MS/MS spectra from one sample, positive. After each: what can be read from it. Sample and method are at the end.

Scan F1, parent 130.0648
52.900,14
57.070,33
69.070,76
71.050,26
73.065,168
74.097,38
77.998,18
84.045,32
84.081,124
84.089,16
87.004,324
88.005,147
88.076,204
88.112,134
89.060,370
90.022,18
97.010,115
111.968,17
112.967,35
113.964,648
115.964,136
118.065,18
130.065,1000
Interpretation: Ion formula probably C9H8N+. The call may need more than this one scan. Some main peaks are unassigned, so the spectrum may be mixed. tR 10.0 min.

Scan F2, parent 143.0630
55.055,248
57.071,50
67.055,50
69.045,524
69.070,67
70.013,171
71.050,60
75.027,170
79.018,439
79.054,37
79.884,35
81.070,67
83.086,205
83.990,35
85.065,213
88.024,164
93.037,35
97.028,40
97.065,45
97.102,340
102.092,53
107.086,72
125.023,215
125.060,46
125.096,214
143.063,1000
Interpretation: Ion formula probably C6H11N2S+. The call may need more than this one scan. tR 9.9 min.

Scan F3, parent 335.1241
50.928,31
64.902,34
66.059,39
114.091,59
116.039,41
127.054,71 "C10H7+"
145.064,1000 "C10H9O+"
149.023,55 "C8H5O3+"
155.060,206
191.015,407
205.160,43
215.171,45
319.075,317
Interpretation: Likely Benzyl butyl phthalate, CCCCOC(=O)c1ccccc1C(=O)OCc1ccccc1 or a close isomer (C19H20O4, [M+Na]+). Class: Benzene and substituted derivatives. Another ion of the same compound would help confirm this. tR 10.0 min.

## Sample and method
Listed for the study as a whole: Bacteria, Fungi
MS platform: Q Exactive Plus
Study design: Building material coupons (OSB, MDF, gypsum, mold-resistant gypsum) were naturally inoculated at three locations, then wetted or kept dry at high humidity and swabbed over 30 days. Metabolomics, amplicon sequencing and qPCR were used to follow microbial and metabolic succession.
Sample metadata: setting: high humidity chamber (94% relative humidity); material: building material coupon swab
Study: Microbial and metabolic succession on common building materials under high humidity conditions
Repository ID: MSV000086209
